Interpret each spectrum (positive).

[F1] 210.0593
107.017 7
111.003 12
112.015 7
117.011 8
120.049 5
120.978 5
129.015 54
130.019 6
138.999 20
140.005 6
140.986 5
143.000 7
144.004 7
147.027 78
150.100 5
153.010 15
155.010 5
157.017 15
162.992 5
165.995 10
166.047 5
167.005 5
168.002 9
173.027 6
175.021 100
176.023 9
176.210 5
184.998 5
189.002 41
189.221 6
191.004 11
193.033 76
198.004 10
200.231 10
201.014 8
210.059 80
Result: Composition C6H12NO7+; not identified further. Eluted at 0.4 min.

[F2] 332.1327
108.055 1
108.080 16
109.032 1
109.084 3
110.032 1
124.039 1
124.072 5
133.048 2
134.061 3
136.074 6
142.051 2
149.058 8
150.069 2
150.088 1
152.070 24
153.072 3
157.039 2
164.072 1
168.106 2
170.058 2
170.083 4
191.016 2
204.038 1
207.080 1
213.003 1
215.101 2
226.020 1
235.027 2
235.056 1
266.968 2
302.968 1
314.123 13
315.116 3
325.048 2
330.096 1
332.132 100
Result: Peaks explained: 152.070 C8H10NO2+, 108.080 C7H10N+. Ion C14H22NO8+, likely [M+H]+ of C14H21NO8; structure open. Eluted at 0.4 min.
Structure candidates for C14H21NO8 [M+H]+, most likely first: 0.09 Cc1ncc(COC2(CO)OC(CO)C(O)C2O)c(CO)c1O | 0.08 Pyridoxine + O-Hex, Cc1ncc(COC2OC(CO)C(O)C(O)C2O)c(CO)c1O | 0.83 other

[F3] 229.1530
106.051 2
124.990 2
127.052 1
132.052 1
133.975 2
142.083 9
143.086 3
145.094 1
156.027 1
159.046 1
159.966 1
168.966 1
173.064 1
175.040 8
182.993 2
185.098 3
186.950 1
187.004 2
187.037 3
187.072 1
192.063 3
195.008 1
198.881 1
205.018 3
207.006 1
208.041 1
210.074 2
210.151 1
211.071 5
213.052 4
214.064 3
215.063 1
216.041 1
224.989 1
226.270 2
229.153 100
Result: Tentative composition C11H21N2O3+. A better scan would help confirm this. Eluted at 0.4 min.

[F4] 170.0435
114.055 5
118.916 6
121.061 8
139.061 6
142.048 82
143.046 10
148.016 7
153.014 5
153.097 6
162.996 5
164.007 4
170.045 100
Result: Tentative composition C7H8NO4+. Eluted at 0.4 min.
Structure candidates for C7H7NO4 [M+H]+, most likely first: 0.11 6-methoxy-4-oxo-1H-pyridine-2-carboxylic acid, COc1cc(=O)cc(C(=O)O)[nH]1 | 0.04 (4-amino-2,3-dihydroxyphenyl) formate, Nc1ccc(OC=O)c(O)c1O | 0.85 other

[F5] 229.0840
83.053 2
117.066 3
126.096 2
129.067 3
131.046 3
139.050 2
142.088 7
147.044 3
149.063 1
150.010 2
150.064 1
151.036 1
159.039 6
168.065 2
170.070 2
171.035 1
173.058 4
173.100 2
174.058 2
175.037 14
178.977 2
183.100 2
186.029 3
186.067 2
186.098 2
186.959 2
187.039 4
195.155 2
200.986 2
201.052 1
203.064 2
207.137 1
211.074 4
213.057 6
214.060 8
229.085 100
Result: Fragment formulas: 175.037 C10H7O3+, 173.058 C11H9O2+. Ion C14H13O3+, likely [M+H]+ of C14H12O3; structure open. Eluted at 0.5 min.

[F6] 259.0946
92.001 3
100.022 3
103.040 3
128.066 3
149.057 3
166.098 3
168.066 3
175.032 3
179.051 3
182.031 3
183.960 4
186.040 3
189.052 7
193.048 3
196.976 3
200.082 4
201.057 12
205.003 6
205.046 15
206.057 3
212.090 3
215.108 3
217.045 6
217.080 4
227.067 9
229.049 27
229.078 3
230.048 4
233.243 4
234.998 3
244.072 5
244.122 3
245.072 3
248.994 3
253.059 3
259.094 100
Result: Assigned ions: 229.049 C13H9O4+, 227.067 C14H11O3+. Composition C15H15O4+; not identified further. Eluted at 0.5 min.

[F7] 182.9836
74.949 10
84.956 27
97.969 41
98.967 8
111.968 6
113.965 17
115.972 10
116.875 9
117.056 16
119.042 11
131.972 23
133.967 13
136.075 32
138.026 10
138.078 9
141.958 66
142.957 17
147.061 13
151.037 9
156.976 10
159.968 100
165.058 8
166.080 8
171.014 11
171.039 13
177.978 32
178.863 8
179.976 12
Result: Reads as inorganic or metal-containing ion. A better scan would help confirm this. Eluted at 0.5 min.

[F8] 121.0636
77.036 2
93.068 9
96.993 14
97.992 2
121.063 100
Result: Composition C8H9O+; not identified further. Eluted at 0.5 min.

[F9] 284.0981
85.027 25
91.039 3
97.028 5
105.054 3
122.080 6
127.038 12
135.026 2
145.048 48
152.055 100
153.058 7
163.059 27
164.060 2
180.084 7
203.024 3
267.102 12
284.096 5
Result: Fragments: 163.059 C6H11O5+, 145.048 C6H9O4+, 127.038 C6H7O3+, 97.028 C5H5O2+, 85.027 C4H5O2+. Tentatively Guanosine, Nc1nc2c(ncn2C2OC(CO)C(O)C2O)c(=O)[nH]1 or a related isomer (C10H13N5O5, [M+H]+). Class: Purine nucleosides. Eluted at 0.5 min.
Structure candidates for C10H13N5O5 [M+H]+, most likely first: 0.05 Crotonoside, Nc1nc(O)nc2c1ncn2C1OC(CO)C(O)C1O | 0.05 Guanosine, Nc1nc2c(ncn2C2OC(CO)C(O)C2O)c(=O)[nH]1 | 0.90 other

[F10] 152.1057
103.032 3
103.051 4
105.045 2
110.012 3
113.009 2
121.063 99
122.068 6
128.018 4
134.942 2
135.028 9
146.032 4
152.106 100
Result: Composition C9H14NO+; not identified further. A better scan would help confirm this. Eluted at 0.6 min.

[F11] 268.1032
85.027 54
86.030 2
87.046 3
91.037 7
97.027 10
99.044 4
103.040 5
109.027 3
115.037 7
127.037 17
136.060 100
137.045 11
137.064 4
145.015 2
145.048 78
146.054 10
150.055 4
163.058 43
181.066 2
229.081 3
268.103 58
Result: Fragments with one fitting formula: 91.037 C3H7O3+. Eluted at 0.6 min.

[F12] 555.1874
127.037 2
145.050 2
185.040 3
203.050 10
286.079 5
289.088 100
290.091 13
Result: Tentative composition C20H36NaO16+. Eluted at 0.6 min.

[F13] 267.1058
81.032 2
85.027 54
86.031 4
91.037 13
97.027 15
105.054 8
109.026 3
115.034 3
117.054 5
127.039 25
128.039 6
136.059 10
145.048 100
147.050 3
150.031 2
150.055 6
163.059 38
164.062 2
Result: Assigned ions: 163.059 C6H11O5+, 145.048 C6H9O4+, 85.027 C4H5O2+. Tentative composition C10H19O8+. Eluted at 0.6 min.

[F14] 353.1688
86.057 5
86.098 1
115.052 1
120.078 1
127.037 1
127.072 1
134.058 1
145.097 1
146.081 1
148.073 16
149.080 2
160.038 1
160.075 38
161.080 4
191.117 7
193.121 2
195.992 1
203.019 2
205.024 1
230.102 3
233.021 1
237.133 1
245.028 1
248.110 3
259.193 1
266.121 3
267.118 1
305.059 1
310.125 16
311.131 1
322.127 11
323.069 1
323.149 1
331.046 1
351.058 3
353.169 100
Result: Tentatively CNCCc1c[nH]c2ccc(OC3OC(CO)C(O)C(O)C3O)cc12 or a related isomer (C17H24N2O6, [M+H]+). Eluted at 0.6 min.
Structure candidates for C17H24N2O6 [M+H]+, most likely first: 0.60 CNCCc1c[nH]c2ccc(OC3OC(CO)C(O)C(O)C3O)cc12 | 0.03 CNCCc1c[nH]c2cc(OC3OC(CO)C(O)C(O)C3O)ccc12 (in silico) | 0.37 other

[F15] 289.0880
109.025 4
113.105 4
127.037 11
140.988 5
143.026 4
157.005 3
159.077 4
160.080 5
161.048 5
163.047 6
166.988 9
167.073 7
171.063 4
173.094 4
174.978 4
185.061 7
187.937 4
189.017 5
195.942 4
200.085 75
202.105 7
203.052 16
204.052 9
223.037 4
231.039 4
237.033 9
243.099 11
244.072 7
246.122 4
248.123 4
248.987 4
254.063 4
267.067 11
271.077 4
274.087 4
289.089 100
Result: Composition C10H18NaO8+; not identified further. A better scan would help confirm this. Eluted at 0.6 min.

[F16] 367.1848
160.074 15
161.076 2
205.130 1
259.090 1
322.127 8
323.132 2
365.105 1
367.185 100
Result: Tentatively CN(C)CCc1c[nH]c2ccc(OC3OC(CO)C(O)C(O)C3O)cc12 or a related isomer (C18H26N2O6, [M+H]+). Eluted at 0.6 min.
Structure candidates for C18H26N2O6 [M+H]+, most likely first: 0.54 CN(C)CCc1c[nH]c2ccc(OC3OC(CO)C(O)C(O)C3O)cc12 | 0.18 CN(C)CCc1c[nH]c2cc(OC3OC(CO)C(O)C(O)C3O)ccc12 | 0.28 other

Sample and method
Organism: Citrus sinensis
MS platform: maXis 4G
Preparation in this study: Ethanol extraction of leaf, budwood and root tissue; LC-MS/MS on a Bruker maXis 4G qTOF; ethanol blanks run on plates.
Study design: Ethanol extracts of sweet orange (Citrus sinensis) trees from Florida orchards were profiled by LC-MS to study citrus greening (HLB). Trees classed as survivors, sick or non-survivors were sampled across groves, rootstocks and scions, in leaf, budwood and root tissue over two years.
This injection: disease rating: 2; genotype: rootstock Sour Orange; material: Budwood; strain: Parson Brown scion; health: Survivor; extract: ethanol; setting: orchard grove
Project: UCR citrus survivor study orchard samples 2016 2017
